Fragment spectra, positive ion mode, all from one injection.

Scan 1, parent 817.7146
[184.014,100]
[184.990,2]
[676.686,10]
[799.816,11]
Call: Likely the lipid PE-Cer 45:0;O2 (C47H97N2O6P, [M+H]+). This scan alone may not settle the call. Estimated probability 0.74. It comes off at 3919 s.

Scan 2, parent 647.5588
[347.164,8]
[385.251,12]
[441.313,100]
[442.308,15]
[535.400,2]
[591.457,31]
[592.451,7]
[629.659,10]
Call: Composition C39H76NaO5+; not identified further. This scan alone may not settle the call. It comes off at 3924 s.

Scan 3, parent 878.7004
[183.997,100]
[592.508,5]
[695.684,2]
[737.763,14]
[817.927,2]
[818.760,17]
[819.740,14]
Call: Ion formula probably C52H97NO7P+. This scan alone may not settle the call. Some main peaks are unassigned, so the spectrum may be mixed. It comes off at 3926 s.

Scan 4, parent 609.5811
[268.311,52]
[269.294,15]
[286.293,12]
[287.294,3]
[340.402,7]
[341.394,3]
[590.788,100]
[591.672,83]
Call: Likely inorganic or metal-containing ion. This scan alone may not settle the call. Estimated probability 0.78. It comes off at 3929 s.

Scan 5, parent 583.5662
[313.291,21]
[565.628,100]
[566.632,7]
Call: Ion formula probably C37H75O4+. This scan alone may not settle the call. Some main peaks are unassigned, so the spectrum may be mixed. It comes off at 3916 s.

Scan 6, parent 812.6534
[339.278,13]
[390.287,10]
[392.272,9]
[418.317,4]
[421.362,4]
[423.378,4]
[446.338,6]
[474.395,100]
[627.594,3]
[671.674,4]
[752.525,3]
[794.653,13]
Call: C47H91NO7P+; most likely C47H90NO7P as [M+H]+. No structure assigned. This scan alone may not settle the call. Estimated probability 0.92. It comes off at 3918 s.
Assigned peaks: 474.395 C30H52NO3+

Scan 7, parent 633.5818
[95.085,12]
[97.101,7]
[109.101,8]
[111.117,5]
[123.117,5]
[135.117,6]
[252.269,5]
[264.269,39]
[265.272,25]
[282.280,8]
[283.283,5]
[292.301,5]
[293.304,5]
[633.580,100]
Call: Ion formula probably C41H77O4+. This scan alone may not settle the call. It comes off at 3929 s.

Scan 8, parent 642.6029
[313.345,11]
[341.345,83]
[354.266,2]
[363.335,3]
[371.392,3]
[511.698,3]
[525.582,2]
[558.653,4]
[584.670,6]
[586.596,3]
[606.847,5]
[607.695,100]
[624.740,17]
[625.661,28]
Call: Ion formula probably C39H80NO5+. It comes off at 3912 s.

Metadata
Source: Homo sapiens
Instrument: LTQ Orbitrap Velos
Time: 3 hours
Treatment: icMERS-CoV infection
Material: Calu-3 2B4 cells
Method: lipidomics, positive mode
Title: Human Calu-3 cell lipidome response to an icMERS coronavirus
